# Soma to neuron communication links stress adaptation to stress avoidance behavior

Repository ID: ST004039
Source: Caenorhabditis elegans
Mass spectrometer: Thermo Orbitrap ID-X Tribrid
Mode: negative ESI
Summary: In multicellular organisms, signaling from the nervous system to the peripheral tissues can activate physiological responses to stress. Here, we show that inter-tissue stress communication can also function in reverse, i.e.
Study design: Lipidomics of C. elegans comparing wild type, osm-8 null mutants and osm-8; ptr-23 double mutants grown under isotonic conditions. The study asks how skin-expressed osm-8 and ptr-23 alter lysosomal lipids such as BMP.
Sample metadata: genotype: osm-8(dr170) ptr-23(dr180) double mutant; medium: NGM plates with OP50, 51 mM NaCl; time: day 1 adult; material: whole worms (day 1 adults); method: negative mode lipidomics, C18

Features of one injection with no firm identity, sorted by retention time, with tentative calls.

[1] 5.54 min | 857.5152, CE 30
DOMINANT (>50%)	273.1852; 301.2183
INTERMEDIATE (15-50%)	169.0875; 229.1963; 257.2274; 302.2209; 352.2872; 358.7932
A weak lead: PC 38:10, C46H72NO8P, [M+CH3COO]-. What was isolated is the M+1 isotope of that ion. Confidence 0.89.

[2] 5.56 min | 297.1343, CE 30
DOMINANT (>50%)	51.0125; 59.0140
Ion formula probably C15H21O6-. A better scan would help confirm this. Confidence 0.84. The spectrum may be mixed.
Peak formulas, by exact mass: 59.0140 = C2H3O2-

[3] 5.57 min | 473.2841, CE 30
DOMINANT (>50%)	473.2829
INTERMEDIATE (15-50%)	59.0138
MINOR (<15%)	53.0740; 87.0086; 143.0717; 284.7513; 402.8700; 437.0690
Tentative formulas, best first: C27H41N2O3S-, score 0.31. The spectrum may be mixed.

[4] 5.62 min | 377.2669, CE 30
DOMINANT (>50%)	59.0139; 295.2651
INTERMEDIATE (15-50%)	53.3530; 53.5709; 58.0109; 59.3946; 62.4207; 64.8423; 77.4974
The ion is C21H38NaO4-. This ion alone may not settle the call. Some main peaks are unassigned, so the spectrum may be mixed. The spectrum may be mixed.

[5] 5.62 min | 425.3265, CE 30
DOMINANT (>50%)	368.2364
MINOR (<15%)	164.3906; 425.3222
Ion formula probably C25H45O5-. This ion alone may not settle the call. Some main peaks are unassigned, so the spectrum may be mixed. The spectrum may be mixed.

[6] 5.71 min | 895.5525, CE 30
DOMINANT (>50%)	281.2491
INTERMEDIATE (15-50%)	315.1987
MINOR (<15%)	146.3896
Ion formula probably C48H81NO12P-. What was isolated is the M+1 isotope of that ion. Confidence 0.84.

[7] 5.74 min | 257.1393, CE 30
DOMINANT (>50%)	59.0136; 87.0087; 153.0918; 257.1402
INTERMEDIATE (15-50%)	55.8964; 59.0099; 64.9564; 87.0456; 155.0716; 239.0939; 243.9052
Ion formula probably C13H21O5-. Confidence 0.70. The spectrum may be mixed.
Peak formulas, by exact mass: 59.0136 = C2H3O2- (C11H18O3 lost); 87.0087 = C3H3O3- (C10H18O2 lost); 87.0456 = C4H7O2- (C9H14O3 lost); 153.0918 = C9H13O2- (C4H8O3 lost); 155.0716 = C8H11O3- (C5H10O2 lost); 257.1402 = C13H21O5- precursor

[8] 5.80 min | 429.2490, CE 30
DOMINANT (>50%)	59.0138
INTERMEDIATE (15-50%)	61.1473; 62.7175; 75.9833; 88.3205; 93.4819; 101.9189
Ion formula probably C22H37O8-. Some main peaks are unassigned, so the spectrum may be mixed. The spectrum may be mixed.

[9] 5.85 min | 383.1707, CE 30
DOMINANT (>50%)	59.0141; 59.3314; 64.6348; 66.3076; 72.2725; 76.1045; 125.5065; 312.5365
Ion formula probably C19H27O8-. This ion alone may not settle the call. Some main peaks are unassigned, so the spectrum may be mixed.

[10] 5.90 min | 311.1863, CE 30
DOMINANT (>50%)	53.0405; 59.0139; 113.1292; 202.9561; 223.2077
Ion formula probably C17H27O5-. The spectrum may be mixed.

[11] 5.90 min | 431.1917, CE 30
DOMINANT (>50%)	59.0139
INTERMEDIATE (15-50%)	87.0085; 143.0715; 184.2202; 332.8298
Ion formula probably C20H31O10-. Confidence 0.88. The spectrum may be mixed.
Peak formulas, by exact mass: 59.0139 = C2H3O2-; 87.0085 = C3H3O3-; 143.0715 = C7H11O3-

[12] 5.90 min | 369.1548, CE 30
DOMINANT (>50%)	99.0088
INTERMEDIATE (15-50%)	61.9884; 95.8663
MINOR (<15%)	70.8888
Ion formula probably C18H25O8-. Confidence 0.54. The spectrum may be mixed.
Peak formulas, by exact mass: 99.0088 = C4H3O3-

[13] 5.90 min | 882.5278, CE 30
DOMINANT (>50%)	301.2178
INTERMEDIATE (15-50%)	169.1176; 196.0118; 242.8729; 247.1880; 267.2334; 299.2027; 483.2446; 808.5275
A weak lead: PC 42:11;O2, C50H78NO10P, [M-H]-. Confidence 0.53.
Peak formulas, by exact mass: 267.2334 = C17H31O2-; 301.2178 = C20H29O2-; 808.5275 = C48H75NO7P- (C2H2O3 lost)

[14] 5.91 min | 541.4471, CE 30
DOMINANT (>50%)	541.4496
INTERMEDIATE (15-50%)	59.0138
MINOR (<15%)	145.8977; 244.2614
Ion formula probably C32H61O6-. This ion alone may not settle the call. Confidence 0.79.
Peak formulas, by exact mass: 59.0138 = C2H3O2-; 541.4496 = C32H61O6- precursor

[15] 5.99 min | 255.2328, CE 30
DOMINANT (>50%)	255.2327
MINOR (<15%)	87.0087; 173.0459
Ion formula probably C16H31O2-. A better scan would help confirm this.

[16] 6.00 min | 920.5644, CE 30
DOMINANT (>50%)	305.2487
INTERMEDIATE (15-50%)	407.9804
Ion formula probably C50H83NO12P-. A better scan would help confirm this. Confidence 0.71.
Peak formulas, by exact mass: 305.2487 = C20H33O2-

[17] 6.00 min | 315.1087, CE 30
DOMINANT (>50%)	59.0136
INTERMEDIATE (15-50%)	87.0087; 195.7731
Ion formula probably C14H19O8-. A better scan would help confirm this. Confidence 0.77. The spectrum may be mixed.
Peak formulas, by exact mass: 59.0136 = C2H3O2-; 87.0087 = C3H3O3-

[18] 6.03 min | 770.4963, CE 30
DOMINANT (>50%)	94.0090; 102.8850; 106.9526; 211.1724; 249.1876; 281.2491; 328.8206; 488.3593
Ion formula probably C41H73NO10P-.

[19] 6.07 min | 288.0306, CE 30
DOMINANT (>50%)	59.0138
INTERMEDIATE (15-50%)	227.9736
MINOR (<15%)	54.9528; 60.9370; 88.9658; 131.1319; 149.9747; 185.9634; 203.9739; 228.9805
Tentative formulas, best first: C11H12Cl2N3O2-, score 0.67. Top candidate: [M-H]- of C11H13Cl2N3O2. Under C11H12Cl2N3O2-: assigned ions: 227.9736 C8H4Cl2N3O-, 203.9739 C6H4Cl2N3O-, 185.9634 C6H2Cl2N3-, 59.0138 C2H3O2-. The spectrum may be mixed.

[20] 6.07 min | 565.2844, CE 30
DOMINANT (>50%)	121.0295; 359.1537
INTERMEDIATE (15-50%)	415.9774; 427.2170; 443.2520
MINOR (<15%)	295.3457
Tentative formulas, best first: C31H41N4O4S-, score 0.09.

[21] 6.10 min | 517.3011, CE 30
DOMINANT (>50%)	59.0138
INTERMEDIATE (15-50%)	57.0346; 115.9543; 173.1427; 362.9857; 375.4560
Ion formula probably C26H45O10-. This ion alone may not settle the call. Some main peaks are unassigned, so the spectrum may be mixed. The spectrum may be mixed.

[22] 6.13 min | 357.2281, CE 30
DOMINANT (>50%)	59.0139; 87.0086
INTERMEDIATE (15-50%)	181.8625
Ion formula probably C19H33O6-. Confidence 0.81. The spectrum may be mixed.
Peak formulas, by exact mass: 59.0139 = C2H3O2-; 87.0086 = C3H3O3-

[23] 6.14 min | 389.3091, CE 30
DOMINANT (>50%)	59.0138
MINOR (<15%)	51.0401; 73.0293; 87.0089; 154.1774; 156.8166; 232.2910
Tentative formulas, best first: C22H45O3S-, score 0.39. The spectrum may be mixed.

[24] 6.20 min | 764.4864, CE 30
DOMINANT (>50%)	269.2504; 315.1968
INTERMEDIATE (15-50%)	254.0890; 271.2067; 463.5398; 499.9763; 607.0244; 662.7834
Ion formula probably C42H71NO9P-. This ion alone may not settle the call.

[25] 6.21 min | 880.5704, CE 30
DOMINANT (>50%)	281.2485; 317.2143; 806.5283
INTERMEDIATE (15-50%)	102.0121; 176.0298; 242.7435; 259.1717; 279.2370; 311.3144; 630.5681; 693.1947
Ion C48H83NO11P-, likely [M+CH3COO]- of C46H80NO9P; structure open. Confidence 0.89.
Peak formulas, by exact mass: 281.2485 = C18H33O2-; 317.2143 = C23H27N-•; 630.5681 = C37H76NO6-
